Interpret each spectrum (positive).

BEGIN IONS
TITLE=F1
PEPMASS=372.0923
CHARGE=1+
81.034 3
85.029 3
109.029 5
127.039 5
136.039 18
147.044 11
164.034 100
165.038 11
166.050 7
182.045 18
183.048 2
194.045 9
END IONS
Best ion formula, uncertain: C15H18NO10+. tR 87 s.

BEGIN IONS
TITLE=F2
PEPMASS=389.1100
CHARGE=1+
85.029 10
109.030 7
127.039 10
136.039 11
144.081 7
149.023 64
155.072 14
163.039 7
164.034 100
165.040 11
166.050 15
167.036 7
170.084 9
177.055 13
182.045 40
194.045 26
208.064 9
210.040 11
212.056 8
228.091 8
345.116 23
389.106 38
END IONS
Fragments with one fitting formula: 144.081 C10H10N+, 127.039 C6H7O3+, 85.029 C4H5O2+. tR 86 s.

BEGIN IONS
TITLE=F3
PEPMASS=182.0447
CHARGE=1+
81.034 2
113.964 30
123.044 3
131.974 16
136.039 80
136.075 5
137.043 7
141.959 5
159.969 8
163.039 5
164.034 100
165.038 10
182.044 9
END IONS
Losses from the precursor: H2O to 164.034, CH2O2 to 136.039. [M+H]+ of C8H7NO4, probably DIBOA, O=C1C(O)Oc2ccccc2N1O. tR 85 s.
Candidates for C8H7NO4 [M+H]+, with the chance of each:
DIBOA, O=C1C(O)Oc2ccccc2N1O (76%)
O=C1Nc2ccc(O)cc2OC1O (4%)
other (20%)

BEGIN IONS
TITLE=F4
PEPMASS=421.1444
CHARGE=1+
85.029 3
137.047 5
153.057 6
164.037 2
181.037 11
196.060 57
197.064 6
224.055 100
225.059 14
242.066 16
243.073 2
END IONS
Likely COc1ccc2c(c1OC)OC(OC1OC(CO)C(O)C(O)C1O)C(=O)N2O or a close isomer (C16H21NO11, [M+NH4]+). Likely class: Organooxygen compounds. tR 83 s.
Candidates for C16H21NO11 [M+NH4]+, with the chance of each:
COc1ccc2c(c1OC)OC(OC1OC(CO)C(O)C(O)C1O)C(=O)N2O (72%)
other (28%)

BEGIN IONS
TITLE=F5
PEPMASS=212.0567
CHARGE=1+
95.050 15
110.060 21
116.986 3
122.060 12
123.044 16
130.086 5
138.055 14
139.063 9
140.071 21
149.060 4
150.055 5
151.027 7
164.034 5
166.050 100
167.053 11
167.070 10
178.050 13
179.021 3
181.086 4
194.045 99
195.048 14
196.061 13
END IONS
Tentatively DIMBOA, COc1ccc2c(c1)OC(O)C(=O)N2O (C9H9NO5, [M+H]+). tR 90 s.
Candidates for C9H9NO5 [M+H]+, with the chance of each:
DIMBOA, COc1ccc2c(c1)OC(O)C(=O)N2O (56%)
N-hydroxy-N-(2-hydroxy-4-methoxyphenyl)-2-oxoacetamide, COc1ccc(N(O)C(=O)C=O)c(O)c1 (4%)
other (40%)

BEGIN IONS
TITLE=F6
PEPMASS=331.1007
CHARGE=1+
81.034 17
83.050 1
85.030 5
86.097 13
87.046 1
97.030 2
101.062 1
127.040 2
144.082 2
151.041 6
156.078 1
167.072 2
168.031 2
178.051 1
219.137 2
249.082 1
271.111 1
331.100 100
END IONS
Fragments with one fitting formula: 86.097 C5H12N+, 81.034 C5H5O+. Often a marker: 86.097 (leucine or isoleucine immonium); isomers are possible. tR 90 s.

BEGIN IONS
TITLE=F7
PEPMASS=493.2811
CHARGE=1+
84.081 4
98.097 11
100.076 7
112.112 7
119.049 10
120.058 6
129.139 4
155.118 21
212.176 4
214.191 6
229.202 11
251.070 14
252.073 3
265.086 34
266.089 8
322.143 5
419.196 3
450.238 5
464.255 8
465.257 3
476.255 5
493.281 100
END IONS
Losses from the precursor: NH3 to 476.255. [M+H]+ of C28H36N4O4; a weak lead is O=C1C2c3cc(ccc3OC2c2ccc(O)cc2)C2CC(O)=NCCCN1CCCCNCCCN2 or something close to it. Likely class: 2-arylbenzofuran flavonoids. tR 82 s.
Candidates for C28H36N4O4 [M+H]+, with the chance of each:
O=C1C2c3cc(ccc3OC2c2ccc(O)cc2)C2CC(O)=NCCCN1CCCCNCCCN2 (35%)
O=C1CC2NCCCNCCCCN(CCCN1)C(=O)C=Cc1ccc(O)c(c1)Oc1ccc2cc1 (12%)
O=C1CC2NCCCNCCCCN(CCCN1)C(=O)C1c3c(cccc32)OC1c1ccc(O)cc1 (11%)
O=C1CC2NCCCCNCCCN(CCCN1)C(=O)C1c3cc2ccc3OC1c1ccc(O)cc1 (6%)
other (36%)

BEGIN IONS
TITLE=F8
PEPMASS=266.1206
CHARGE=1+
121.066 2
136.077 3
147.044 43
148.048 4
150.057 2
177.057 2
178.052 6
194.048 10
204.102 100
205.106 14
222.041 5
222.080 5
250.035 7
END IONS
Candidate ion formulas, none certain: C14H20NO2S+ (score 0.60, explains 46%). The first would be C14H19NO2S as [M+H]+. tR 83 s.

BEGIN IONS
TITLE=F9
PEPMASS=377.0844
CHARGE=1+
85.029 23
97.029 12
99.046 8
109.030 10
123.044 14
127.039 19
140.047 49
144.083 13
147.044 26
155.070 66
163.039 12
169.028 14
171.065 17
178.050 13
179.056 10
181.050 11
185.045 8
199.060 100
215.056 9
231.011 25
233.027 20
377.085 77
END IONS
[M+Na]+ of C16H18O9: Chlorogenic Acid, O=C(C=Cc1ccc(O)c(O)c1)OC1CC(O)(C(=O)O)CC(O)C1O, or an isomer much like it. A better scan would help confirm this. tR 84 s.
Candidates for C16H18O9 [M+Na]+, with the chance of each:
Chlorogenic Acid, O=C(C=Cc1ccc(O)c(O)c1)OC1CC(O)(C(=O)O)CC(O)C1O (41%)
Cryptochlorogenic acid, O=C(C=Cc1ccc(O)c(O)c1)OC1C(O)CC(O)(C(=O)O)CC1O (13%)
1-Caffeoylquinic acid, O=C(C=Cc1ccc(O)c(O)c1)OC1(C(=O)O)CC(O)C(O)C(O)C1 (9%)
O=C(C=Cc1ccc(O)c(O)c1)OC1CC(O)C(C(=O)O)C(O)C1O (6%)
O=COC1(O)CC(O)C(OC(=O)C=Cc2ccc(O)c(O)c2)C(O)C1 (4%)
other (27%)

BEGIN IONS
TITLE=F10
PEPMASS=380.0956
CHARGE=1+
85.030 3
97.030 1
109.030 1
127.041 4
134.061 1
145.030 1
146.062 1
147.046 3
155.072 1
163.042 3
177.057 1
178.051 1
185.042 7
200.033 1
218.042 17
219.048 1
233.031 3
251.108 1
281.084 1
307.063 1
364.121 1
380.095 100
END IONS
Losses from the precursor: C6H10O5 to 218.042. C15H19NNaO9+; most likely C15H19NO9 as [M+Na]+. No structure assigned. tR 83 s.
Candidates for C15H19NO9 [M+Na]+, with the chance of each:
cyclo-dopa 5-O-glucoside, O=C(O)C1Cc2cc(OC3OC(CO)C(O)C(O)C3O)c(O)cc2N1 (15%)
other (85%)

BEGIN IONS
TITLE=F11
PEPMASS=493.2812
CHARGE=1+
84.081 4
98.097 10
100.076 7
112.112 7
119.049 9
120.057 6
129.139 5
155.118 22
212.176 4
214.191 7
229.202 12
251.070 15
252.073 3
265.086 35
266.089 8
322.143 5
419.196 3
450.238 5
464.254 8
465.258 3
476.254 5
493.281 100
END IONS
[M+H]+ of C28H36N4O4; a weak lead is O=C1C2c3cc(ccc3OC2c2ccc(O)cc2)C2CC(O)=NCCCN1CCCCNCCCN2 or something close to it. Likely class: 2-arylbenzofuran flavonoids. tR 87 s.
Candidates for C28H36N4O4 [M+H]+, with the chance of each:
O=C1C2c3cc(ccc3OC2c2ccc(O)cc2)C2CC(O)=NCCCN1CCCCNCCCN2 (35%)
O=C1CC2NCCCNCCCCN(CCCN1)C(=O)C=Cc1ccc(O)c(c1)Oc1ccc2cc1 (12%)
O=C1CC2NCCCNCCCCN(CCCN1)C(=O)C1c3c(cccc32)OC1c1ccc(O)cc1 (11%)
O=C1CC2NCCCCNCCCN(CCCN1)C(=O)C1c3cc2ccc3OC1c1ccc(O)cc1 (6%)
other (36%)

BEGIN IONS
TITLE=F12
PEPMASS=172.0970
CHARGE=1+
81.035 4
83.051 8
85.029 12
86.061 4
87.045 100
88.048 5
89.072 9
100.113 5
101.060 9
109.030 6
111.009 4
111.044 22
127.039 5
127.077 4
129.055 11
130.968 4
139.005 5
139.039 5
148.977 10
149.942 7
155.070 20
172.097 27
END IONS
Losses from the precursor: NH3 to 155.070. Best ion formula, uncertain: C8H14NO3+. tR 85 s.

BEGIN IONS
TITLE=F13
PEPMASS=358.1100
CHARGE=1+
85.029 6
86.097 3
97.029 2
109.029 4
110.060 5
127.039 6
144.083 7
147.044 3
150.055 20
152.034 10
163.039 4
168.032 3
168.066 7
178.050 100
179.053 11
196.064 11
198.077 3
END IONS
Fragments with one fitting formula: 127.039 C6H7O3+, 85.029 C4H5O2+. tR 88 s.

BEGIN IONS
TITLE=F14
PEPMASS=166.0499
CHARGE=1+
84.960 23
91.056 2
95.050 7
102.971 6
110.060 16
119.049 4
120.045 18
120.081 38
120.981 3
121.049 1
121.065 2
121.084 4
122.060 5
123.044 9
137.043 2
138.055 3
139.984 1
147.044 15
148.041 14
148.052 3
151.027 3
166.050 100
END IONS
Losses from the precursor: HNCO to 123.044, CO2 to 122.060, CH2O2 to 120.045. Best ion formula, uncertain: C8H8NO3+. Possibly formed in the source. tR 86 s.

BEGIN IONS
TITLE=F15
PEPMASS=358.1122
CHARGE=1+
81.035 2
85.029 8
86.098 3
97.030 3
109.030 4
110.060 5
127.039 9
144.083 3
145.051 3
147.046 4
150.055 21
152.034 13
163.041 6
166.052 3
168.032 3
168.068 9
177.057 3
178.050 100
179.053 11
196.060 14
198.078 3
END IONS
Losses from the precursor: C6H10O5 to 196.060, C6H12O6 to 178.050. Likely HMBOA + O-Hex, COc1ccc2c(c1)OC(OC1OC(CO)C(O)C(O)C1O)C(=O)N2 or a close isomer (C15H19NO9, [M+H]+). tR 81 s.
Candidates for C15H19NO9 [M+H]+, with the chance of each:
HMBOA + O-Hex, COc1ccc2c(c1)OC(OC1OC(CO)C(O)C(O)C1O)C(=O)N2 (71%)
COc1ccc2c(c1)OC(C1OC(CO)C(O)C(O)C1O)C(=O)N2O (3%)
other (26%)

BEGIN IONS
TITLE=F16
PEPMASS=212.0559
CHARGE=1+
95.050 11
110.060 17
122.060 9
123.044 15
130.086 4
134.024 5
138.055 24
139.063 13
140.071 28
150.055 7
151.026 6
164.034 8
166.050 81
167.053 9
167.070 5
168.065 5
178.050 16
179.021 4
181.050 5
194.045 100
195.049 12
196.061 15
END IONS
Losses from the precursor: H2O to 194.045, CH2O2 to 166.050, C2H2O3 to 138.055. Tentatively DIMBOA, COc1ccc2c(c1)OC(O)C(=O)N2O (C9H9NO5, [M+H]+). tR 84 s.
Candidates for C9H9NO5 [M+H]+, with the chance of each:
DIMBOA, COc1ccc2c(c1)OC(O)C(=O)N2O (56%)
N-hydroxy-N-(2-hydroxy-4-methoxyphenyl)-2-oxoacetamide, COc1ccc(N(O)C(=O)C=O)c(O)c1 (4%)
other (40%)

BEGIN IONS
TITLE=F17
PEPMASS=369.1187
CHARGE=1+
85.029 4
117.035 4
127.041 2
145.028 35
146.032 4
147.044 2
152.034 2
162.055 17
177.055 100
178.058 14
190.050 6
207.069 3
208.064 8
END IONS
Best ion formula, uncertain: C17H21O9+. tR 84 s.
Candidates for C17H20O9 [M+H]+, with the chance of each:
3-O-Feruloylquinic acid, COc1cc(C=CC(=O)OC2CC(O)(C(=O)O)CC(O)C2O)ccc1O (16%)
Methyl chlorogenate, COC(=O)C1(O)CC(O)C(O)C(OC(=O)C=Cc2ccc(O)c(O)c2)C1 (6%)
other (78%)

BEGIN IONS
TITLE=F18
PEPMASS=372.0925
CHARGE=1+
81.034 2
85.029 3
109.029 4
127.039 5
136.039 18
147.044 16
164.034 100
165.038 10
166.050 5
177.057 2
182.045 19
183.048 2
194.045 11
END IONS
Best ion formula, uncertain: C15H18NO10+. tR 81 s.

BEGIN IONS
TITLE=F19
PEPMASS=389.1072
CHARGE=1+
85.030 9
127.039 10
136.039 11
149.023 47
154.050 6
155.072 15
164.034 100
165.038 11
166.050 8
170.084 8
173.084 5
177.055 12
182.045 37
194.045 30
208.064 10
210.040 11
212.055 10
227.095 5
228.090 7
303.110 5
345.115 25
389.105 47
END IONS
Fragments with one fitting formula: 154.050 C7H8NO3+, 127.039 C6H7O3+. tR 80 s.

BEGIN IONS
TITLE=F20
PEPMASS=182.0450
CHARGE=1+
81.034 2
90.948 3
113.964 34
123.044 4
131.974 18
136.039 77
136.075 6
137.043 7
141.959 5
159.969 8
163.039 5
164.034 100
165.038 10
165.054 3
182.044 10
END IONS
Losses from the precursor: H2O to 164.034, CH2O2 to 136.039. [M+H]+ of C8H7NO4, probably DIBOA, O=C1C(O)Oc2ccccc2N1O. tR 79 s.
Candidates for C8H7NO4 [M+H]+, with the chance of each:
DIBOA, O=C1C(O)Oc2ccccc2N1O (75%)
O=C1Nc2ccc(O)cc2OC1O (4%)
other (21%)

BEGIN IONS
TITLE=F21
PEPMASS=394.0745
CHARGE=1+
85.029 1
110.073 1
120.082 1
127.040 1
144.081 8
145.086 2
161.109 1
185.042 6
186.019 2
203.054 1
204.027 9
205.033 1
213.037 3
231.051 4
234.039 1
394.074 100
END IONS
C15H17NNaO10+; most likely C15H17NO10 as [M+Na]+. No structure assigned. tR 89 s.
Candidates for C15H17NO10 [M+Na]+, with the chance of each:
O=C(O)C(=Cc1ccccc1[N+](=O)[O-])OC1OC(CO)C(O)C(O)C1O (6%)
COC(=O)C1OC(OC2Oc3ccccc3N(O)C2=O)C(O)C(O)C1O (in silico) (3%)
O=C(O)c1cc(NC(=O)C2OC(CO)C(O)C(O)C2O)cc(C(=O)O)c1 (in silico) (3%)
other (88%)

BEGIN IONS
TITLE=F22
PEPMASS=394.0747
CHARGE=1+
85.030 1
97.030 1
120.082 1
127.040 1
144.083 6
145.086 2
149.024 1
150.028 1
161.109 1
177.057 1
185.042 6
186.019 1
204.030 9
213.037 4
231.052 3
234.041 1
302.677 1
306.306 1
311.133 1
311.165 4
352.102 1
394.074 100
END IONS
C15H17NNaO10+; most likely C15H17NO10 as [M+Na]+. No structure assigned. tR 83 s.
Candidates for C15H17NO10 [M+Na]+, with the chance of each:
O=C(O)C(=Cc1ccccc1[N+](=O)[O-])OC1OC(CO)C(O)C(O)C1O (6%)
COC(=O)C1OC(OC2Oc3ccccc3N(O)C2=O)C(O)C(O)C1O (in silico) (3%)
O=C(O)c1cc(NC(=O)C2OC(CO)C(O)C(O)C2O)cc(C(=O)O)c1 (in silico) (3%)
other (88%)

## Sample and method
Organism: Zea mays
Instrument: Q-Exactive
Method: Q-Exactive LC-MS/MS
Health: healthy
Study: 3D-Maize I
